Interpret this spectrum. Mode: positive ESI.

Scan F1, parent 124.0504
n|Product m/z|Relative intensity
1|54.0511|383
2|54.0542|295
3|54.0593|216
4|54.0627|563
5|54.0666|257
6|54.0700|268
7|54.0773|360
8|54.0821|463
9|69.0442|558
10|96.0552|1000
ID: Ion C5H6N3O+, likely [M+H]+ of C5H5N3O; structure open. Some main peaks are unassigned, so the spectrum may be mixed. Retention time: 1.8 min.

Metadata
Source: Homo sapiens
Mass spectrometer: LTQ Orbitrap
Sample metadata: treatment: blueberry (Vaccinium corymbosum) supplement; time: 120 min; method: positive ionization, DDA, LTQ Orbitrap; material: urine
Data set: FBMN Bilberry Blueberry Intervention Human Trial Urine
